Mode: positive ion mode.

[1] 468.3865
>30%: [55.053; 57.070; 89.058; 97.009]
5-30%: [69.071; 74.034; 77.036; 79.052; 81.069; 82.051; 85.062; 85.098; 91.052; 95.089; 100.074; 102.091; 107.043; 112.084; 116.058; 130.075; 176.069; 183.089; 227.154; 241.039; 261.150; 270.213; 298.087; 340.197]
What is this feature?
Ion formula probably C24H54NO7+. This scan alone may not settle the call. Much of the strong signal is not assigned to this ion. Retention 2.6 min.

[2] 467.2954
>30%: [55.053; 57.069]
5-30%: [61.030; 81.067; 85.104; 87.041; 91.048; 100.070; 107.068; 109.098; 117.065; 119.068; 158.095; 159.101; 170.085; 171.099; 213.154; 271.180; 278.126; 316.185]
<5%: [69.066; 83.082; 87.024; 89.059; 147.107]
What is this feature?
Small ions: 119.068 C5H11O3+, 57.069 C4H9+, 55.053 C4H7+. Retention 2.6 min.

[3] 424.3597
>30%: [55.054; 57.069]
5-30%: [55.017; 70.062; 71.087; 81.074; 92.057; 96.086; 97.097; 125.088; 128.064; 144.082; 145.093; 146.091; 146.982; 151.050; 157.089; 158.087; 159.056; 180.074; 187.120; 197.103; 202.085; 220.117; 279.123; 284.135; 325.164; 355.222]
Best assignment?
Ion formula probably C22H50NO6+. This scan alone may not settle the call. Retention 2.6 min.

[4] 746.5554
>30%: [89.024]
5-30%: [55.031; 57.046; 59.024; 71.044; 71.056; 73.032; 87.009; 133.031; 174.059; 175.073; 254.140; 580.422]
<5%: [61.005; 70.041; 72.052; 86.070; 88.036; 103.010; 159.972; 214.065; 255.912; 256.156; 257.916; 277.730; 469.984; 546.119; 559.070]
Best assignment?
Small ions: 87.009 C3H3O3+, 57.046 C2H5N2+. Retention 2.6 min.

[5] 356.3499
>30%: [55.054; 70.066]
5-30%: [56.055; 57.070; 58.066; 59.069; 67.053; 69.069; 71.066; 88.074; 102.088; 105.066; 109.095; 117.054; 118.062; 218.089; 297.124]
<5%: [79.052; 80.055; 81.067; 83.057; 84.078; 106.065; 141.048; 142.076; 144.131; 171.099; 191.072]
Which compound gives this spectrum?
Ion C22H46NO2+, likely [M+H]+ of C22H45NO2; structure open. Retention 2.7 min.
Peak formulas, by exact mass: 55.054 C4H7+; 57.070 C4H9+; 58.066 C3H8N+; 67.053 C5H7+; 69.069 C5H9+; 70.066 C4H8N+; 88.074 C4H10NO+

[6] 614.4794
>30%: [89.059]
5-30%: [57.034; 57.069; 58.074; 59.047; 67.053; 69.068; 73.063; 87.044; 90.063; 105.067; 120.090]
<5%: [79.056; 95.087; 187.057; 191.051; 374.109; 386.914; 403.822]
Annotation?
Ion formula probably C31H68NO10+. This scan alone may not settle the call. Retention 2.7 min.
Structure candidates for C31H64O10 [M+NH4]+, most likely first: CCCCCCCCCCCCCOCCOCCOCCOCCOCCOCCOCCOCCOCCO, p=0.27; not listed, p=0.73
Peak formulas, by exact mass: 57.034 C3H5O+; 57.069 C4H9+; 59.047 C3H7O+; 67.053 C5H7+; 69.068 C5H9+; 73.063 C4H9O+; 87.044 C4H7O2+; 89.059 C4H9O2+

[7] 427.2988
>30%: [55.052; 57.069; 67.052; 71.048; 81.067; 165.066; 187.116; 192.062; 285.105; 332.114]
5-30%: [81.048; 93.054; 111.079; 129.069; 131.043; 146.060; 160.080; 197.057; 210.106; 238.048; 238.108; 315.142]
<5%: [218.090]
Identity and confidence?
Small ions: 93.054 C3H9O3+, 57.069 C4H9+, 55.052 C4H7+. Retention 2.7 min.

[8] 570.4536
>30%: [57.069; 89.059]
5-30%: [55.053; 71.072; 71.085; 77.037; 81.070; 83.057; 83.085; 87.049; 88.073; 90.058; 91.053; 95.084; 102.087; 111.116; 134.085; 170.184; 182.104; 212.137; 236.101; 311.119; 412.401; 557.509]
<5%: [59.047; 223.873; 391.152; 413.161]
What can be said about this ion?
Ion C29H64NO9+, likely [M+NH4]+ of C29H60O9; structure open. This scan alone may not settle the call. Retention 2.7 min.
Peak formulas, by exact mass: 55.053 C4H7+; 57.069 C4H9+; 71.085 C5H11+; 77.037 C6H5+; 81.070 C6H9+; 83.085 C6H11+; 89.059 C4H9O2+; 91.053 C7H7+; 95.084 C7H11+; 111.116 C8H15+

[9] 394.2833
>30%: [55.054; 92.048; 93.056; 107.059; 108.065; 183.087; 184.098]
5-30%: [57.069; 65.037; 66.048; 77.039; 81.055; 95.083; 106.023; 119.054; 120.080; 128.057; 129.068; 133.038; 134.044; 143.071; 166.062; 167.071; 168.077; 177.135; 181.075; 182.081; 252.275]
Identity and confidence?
Small ions: 108.065 C3H10NO3+, 77.039 C6H5+, 57.069 C4H9+, 55.054 C4H7+. Retention 2.7 min.

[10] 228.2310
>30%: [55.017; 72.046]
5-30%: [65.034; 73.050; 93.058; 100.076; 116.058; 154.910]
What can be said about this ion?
Ion C14H30NO+, likely [M+H]+ of C14H29NO; structure open. This scan alone may not settle the call. Retention 2.7 min.
Peak formulas, by exact mass: 55.017 C3H3O+; 72.046 C3H6NO+; 100.076 C5H10NO+

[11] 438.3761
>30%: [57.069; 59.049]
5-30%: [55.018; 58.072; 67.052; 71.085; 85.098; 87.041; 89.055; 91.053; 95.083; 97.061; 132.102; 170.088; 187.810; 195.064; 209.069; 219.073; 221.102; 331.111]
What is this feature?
Ion C23H52NO6+, likely [M+NH4]+ of C23H48O6; structure open. Likely class: Organooxygen compounds. This scan alone may not settle the call. Retention 2.8 min.
Structure candidates for C23H48O6 [M+NH4]+, most likely first: 2-[2-[2-[2-(2-tridecoxyethoxy)ethoxy]ethoxy]ethoxy]ethanol, CCCCCCCCCCCCCOCCOCCOCCOCCOCCO, p=0.21; not listed, p=0.79
Peak formulas, by exact mass: 55.018 C3H3O+; 57.069 C4H9+; 59.049 C3H7O+; 71.085 C5H11+; 91.053 C7H7+

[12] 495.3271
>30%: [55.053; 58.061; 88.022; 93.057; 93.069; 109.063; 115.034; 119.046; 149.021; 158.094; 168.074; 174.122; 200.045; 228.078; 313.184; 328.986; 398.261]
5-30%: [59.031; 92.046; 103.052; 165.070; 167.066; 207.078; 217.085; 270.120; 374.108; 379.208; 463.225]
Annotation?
Ion formula probably C28H47O7+. This scan alone may not settle the call. Much of the strong signal is not assigned to this ion. Retention 2.8 min.

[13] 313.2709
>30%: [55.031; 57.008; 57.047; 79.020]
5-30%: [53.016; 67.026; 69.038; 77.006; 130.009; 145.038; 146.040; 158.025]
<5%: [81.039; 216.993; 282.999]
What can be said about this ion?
Ion formula probably C19H37O3+. This scan alone may not settle the call. Much of the strong signal is not assigned to this ion. Retention 2.8 min.

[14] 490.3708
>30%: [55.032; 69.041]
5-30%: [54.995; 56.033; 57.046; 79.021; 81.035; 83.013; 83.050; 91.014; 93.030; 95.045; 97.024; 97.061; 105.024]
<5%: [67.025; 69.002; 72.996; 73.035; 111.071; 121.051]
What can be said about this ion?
Small ions: 83.050 C5H7O+, 83.013 C4H3O2+, 57.046 C2H5N2+. Retention 2.8 min.

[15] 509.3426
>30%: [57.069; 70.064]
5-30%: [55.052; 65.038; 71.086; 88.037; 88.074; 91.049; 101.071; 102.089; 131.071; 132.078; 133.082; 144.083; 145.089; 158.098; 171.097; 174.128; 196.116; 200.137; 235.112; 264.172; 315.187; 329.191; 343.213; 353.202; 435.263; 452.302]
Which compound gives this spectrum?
Ion formula probably C33H46N2NaO+. Another ion of the same compound would help confirm this. Retention 2.9 min.
Peak formulas, by exact mass: 57.069 C4H9+; 65.038 C5H5+; 70.064 C4H8N+; 71.086 C5H11+; 88.074 C4H10NO+; 101.071 C4H9N2O+; 132.078 C7H11NNa+; 174.128 C12H16N+; 235.112 C17H15O+; 315.187 C22H23N2+; 329.191 C24H25O+; 435.263 C30H36NaO+ loss of C3H10N2

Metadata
Sample origin: Antarctic bacteria
Instrument: Agilent QTOF
Medium: ISP4
Study: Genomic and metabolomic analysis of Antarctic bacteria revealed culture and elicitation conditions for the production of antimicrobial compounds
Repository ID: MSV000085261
